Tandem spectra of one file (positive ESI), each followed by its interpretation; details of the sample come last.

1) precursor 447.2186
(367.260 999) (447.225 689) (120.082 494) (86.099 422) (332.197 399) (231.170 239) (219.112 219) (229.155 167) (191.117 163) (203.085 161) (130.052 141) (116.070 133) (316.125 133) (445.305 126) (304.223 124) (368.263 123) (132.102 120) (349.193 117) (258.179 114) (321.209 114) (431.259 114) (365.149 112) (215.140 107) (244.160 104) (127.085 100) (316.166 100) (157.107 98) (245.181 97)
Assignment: By mass alone: 132.102 C6H14NO2+, 116.070 C5H10NO2+. Observed at 196 s.

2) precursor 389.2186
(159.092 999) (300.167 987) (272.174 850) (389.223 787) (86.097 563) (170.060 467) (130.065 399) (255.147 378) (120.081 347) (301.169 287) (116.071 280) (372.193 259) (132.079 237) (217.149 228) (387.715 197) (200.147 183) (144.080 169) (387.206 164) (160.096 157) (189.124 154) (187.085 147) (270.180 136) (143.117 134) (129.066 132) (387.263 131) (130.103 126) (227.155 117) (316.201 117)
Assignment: Losses from the precursor: NH3 to 372.193. By mass alone: 159.092 C10H11N2+, 130.065 C9H8N+, 129.066 C5H9N2O2+, 120.081 C8H10N+, 116.071 C5H10NO2+. Observed at 166 s.

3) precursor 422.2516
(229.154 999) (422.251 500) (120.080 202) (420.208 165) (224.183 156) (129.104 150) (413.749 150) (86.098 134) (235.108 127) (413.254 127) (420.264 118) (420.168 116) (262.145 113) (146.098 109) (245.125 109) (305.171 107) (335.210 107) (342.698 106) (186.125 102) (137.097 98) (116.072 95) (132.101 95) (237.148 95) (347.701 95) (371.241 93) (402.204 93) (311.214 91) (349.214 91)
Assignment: By mass alone: 120.080 C8H10N+. Observed at 223 s.

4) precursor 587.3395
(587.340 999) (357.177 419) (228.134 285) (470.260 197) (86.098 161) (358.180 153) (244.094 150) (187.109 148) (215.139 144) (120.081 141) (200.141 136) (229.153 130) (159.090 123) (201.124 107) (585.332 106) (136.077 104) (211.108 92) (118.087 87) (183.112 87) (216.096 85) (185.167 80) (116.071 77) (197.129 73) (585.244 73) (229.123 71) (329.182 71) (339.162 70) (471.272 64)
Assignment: Tentative composition C26H47N6O9+. Estimated probability 0.61. Observed at 167 s.
Fragment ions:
- 587.340 precursor
- 470.260 C21H36N5O7+
- 357.177 C15H25N4O6+
- 339.162 C10H23N6O7+
- 244.094 C9H14N3O5+
- 229.123 C15H17O2+
- 228.134 C10H18N3O3+
- 216.096 C6H12N6O3+•
- 215.139 C10H19N2O3+
- 211.108 C10H15N2O3+
- 201.124 C9H17N2O3+
- 197.129 C10H17N2O2+
- 183.112 C7H13N5O+•
- 120.081 C8H10N+
- 118.087 C5H12NO2+
- 116.071 C5H10NO2+

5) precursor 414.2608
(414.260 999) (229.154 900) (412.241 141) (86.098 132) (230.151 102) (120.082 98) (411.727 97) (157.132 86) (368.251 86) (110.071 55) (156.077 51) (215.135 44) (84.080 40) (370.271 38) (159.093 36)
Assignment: By mass alone: 156.077 C6H10N3O2+, 120.082 C8H10N+, 110.071 C5H8N3+. Observed at 179 s.

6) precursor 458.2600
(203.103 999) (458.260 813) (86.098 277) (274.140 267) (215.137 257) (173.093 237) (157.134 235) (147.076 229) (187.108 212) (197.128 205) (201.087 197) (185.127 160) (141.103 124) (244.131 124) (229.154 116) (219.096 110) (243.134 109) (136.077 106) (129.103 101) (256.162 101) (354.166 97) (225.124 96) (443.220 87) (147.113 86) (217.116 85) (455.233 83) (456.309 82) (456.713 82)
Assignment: Ion C20H36N5O7+, likely [M+H]+ of C20H35N5O7; structure open. Class: Polypeptides. A better scan would help confirm this. Estimated probability 0.90. Observed at 122 s.
Chance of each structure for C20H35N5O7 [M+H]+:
- CC(C)CC(NC(=O)C(C)N)C(=O)NC(C)C(=O)N1CCCC1C(=O)NC(CO)C(=O)O (in silico) 0.10
- CCC(C)C(NC(=O)C(C)N)C(=O)NC(C)C(=O)N1CCCC1C(=O)NC(CO)C(=O)O (in silico) 0.04
- none of these 0.86
Fragment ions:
- 458.260 precursor
- 354.166 C16H24N3O6+
- 274.140 C11H20N3O5+
- 256.162 C7H22N5O5+
- 243.134 C11H19N2O4+
- 225.124 C11H17N2O3+
- 203.103 C8H15N2O4+
- 201.087 C8H13N2O4+
- 197.128 C10H17N2O2+
- 187.108 C8H15N2O3+
- 173.093 C7H13N2O3+
- 157.134 C8H17N2O+
- 147.113 C6H15N2O2+
- 147.076 C5H11N2O3+
- 141.103 C7H13N2O+
- 136.077 C8H10NO+
- 129.103 C6H13N2O+

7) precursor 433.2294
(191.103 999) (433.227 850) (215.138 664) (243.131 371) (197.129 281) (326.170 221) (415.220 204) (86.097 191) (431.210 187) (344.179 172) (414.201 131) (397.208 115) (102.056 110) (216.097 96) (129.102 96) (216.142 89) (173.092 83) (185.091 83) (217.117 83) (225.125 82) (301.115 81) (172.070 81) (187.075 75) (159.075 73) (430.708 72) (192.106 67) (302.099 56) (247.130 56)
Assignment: Losses from the precursor: H2O to 415.220, 2 H2O to 397.208. By mass alone: 173.092 C7H13N2O3+, 86.097 C5H12N+. Observed at 118 s.

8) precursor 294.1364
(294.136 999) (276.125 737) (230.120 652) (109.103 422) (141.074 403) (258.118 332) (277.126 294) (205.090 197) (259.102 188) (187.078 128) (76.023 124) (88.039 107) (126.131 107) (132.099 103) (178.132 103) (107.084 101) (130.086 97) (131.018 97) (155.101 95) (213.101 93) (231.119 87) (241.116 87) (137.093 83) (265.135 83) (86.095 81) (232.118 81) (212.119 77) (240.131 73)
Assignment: Tentative composition C12H24NO5S+. Another ion of the same compound would help confirm this. Observed at 172 s.

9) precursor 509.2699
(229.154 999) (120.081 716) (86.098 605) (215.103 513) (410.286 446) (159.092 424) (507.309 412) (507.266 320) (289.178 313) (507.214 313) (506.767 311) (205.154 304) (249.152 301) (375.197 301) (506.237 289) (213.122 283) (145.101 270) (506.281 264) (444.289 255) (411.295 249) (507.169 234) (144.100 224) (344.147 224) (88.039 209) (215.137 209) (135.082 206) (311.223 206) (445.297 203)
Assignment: Losses from the precursor: H3PO4 to 411.295. By mass alone: 159.092 C10H11N2+, 145.101 C11H13+, 120.081 C8H10N+, 88.039 C3H6NO2+. Observed at 207 s.

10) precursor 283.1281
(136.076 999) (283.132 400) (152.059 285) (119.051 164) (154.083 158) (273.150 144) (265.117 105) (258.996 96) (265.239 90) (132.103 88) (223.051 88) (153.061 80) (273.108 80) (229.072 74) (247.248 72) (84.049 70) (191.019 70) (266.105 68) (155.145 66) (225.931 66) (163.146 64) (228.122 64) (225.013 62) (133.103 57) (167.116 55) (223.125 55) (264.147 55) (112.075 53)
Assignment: Tentative composition C13H19N2O5+. Class: Carboxylic acids and derivatives. Estimated probability 0.83. Observed at 38 s.
Chance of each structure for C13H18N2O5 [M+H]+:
- tyrosylthreonine, CC(O)C(NC(=O)C(N)Cc1ccc(O)cc1)C(=O)O 0.11
- Thr-Tyr, CC(O)C(N)C(=O)NC(Cc1ccc(O)cc1)C(=O)O 0.03
- none of these 0.86
Fragment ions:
- 283.132 precursor
- 152.059 C7H8N2O2+•
- 136.076 C8H10NO+
- 132.103 C6H14NO2+

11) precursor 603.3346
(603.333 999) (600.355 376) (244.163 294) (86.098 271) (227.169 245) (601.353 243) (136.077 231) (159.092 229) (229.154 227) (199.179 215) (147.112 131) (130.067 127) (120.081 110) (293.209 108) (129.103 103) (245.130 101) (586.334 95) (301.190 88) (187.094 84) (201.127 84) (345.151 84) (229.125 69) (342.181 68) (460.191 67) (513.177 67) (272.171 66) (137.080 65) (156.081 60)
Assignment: By mass alone: 159.092 C10H11N2+, 156.081 C11H10N+, 136.077 C8H10NO+, 129.103 C6H13N2O+, 120.081 C8H10N+. Observed at 222 s.

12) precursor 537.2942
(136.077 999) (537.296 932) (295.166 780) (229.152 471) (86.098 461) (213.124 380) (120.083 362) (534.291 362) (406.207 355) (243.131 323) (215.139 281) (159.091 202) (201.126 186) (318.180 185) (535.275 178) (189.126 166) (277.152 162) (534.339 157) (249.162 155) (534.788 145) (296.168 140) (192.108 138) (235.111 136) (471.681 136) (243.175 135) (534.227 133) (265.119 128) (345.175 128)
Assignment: By mass alone: 159.091 C10H11N2+. Observed at 183 s.

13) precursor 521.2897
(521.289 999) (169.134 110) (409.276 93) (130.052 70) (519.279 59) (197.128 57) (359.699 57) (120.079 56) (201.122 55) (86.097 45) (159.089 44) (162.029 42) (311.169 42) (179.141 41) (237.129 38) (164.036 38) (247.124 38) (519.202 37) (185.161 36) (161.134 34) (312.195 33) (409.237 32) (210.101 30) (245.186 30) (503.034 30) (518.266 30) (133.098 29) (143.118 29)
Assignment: By mass alone: 169.134 C9H17N2O+, 86.097 C5H12N+. Observed at 230 s.

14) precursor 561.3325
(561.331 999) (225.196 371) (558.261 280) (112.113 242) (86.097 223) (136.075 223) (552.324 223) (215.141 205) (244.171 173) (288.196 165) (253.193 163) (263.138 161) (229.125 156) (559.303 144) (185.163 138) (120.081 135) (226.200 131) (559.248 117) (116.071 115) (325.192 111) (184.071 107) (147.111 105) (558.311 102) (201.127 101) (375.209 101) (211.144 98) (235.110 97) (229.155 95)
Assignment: By mass alone: 120.081 C8H10N+, 116.071 C5H10NO2+, 86.097 C5H12N+. Observed at 201 s.

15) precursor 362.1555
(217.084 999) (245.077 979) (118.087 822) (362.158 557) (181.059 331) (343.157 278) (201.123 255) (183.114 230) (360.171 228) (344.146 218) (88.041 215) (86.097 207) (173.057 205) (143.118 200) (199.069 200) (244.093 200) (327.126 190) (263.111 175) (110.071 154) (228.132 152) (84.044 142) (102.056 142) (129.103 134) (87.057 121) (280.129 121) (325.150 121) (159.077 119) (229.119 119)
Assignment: Tentative composition C14H24N3O8+. Estimated probability 0.59. Observed at 85 s.
Chance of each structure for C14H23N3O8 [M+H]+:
- Glu-Asp-Val, CC(C)C(NC(=O)C(CC(=O)O)NC(=O)C(N)CCC(=O)O)C(=O)O 0.16
- Asp-Glu-Val, CC(C)C(NC(=O)C(CCC(=O)O)NC(=O)C(N)CC(=O)O)C(=O)O 0.14
- none of these 0.70
Fragment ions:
- 362.158 precursor
- 344.146 C14H22N3O7+
- 280.129 C13H18N3O4+
- 245.077 C9H13N2O6+
- 244.093 C9H14N3O5+
- 229.119 C10H17N2O4+
- 201.123 C9H17N2O3+
- 183.114 C9H15N2O2+
- 159.077 C6H11N2O3+
- 143.118 C7H15N2O+
- 129.103 C6H13N2O+
- 118.087 C5H12NO2+
- 110.071 C5H8N3+
- 102.056 C4H8NO2+
- 86.097 C5H12N+
- 84.044 C4H6NO+

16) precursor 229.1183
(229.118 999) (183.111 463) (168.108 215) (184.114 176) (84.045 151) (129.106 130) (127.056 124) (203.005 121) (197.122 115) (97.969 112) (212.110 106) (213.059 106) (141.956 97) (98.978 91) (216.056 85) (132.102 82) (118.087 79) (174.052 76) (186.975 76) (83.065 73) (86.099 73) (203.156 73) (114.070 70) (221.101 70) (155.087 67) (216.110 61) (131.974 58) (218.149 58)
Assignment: Tentative composition C10H17N2O4+. Another ion of the same compound would help confirm this. Observed at 37 s.

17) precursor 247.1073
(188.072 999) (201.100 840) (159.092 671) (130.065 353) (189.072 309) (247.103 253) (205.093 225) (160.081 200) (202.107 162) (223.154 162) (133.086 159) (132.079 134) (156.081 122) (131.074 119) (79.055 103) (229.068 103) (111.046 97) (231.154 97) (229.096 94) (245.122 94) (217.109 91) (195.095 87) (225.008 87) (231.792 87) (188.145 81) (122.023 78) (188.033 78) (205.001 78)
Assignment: Ion formula C13H15N2O3+; adduct and structure open. Observed at 177 s.

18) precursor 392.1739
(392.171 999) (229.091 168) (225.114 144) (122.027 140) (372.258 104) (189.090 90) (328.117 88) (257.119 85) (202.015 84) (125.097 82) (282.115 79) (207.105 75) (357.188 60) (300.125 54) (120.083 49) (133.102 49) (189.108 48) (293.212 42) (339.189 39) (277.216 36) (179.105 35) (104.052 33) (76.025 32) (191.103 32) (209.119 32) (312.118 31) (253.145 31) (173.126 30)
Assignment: By mass alone: 133.102 C10H13+, 125.097 C8H13O+. Observed at 237 s.

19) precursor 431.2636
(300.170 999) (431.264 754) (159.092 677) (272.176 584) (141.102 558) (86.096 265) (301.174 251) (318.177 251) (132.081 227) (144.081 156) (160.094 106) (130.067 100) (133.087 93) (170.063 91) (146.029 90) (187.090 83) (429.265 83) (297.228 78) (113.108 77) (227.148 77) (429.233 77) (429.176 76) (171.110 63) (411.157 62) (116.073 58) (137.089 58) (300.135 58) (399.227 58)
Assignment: Tentative composition C23H35N4O4+. Estimated probability 0.57. Observed at 216 s.
Fragment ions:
- 431.264 precursor
- 300.170 C17H22N3O2+
- 300.135 C16H18N3O3+
- 297.228 C15H29N4O2+
- 272.176 C16H22N3O+
- 159.092 C10H11N2+
- 144.081 C10H10N+
- 141.102 C7H13N2O+
- 132.081 C9H10N+
- 113.108 C6H13N2+
- 86.096 C5H12N+

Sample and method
Source: Mus musculus
MS platform: maXis
Genotype: wild type
Treatment: high-fat diet
Antibiotics: none
Time: 6 months
Health: obese only
Method: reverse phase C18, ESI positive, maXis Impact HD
Strain: C57Bl/6
Extract: ethanol-water (9:1)
Material: feces
Study: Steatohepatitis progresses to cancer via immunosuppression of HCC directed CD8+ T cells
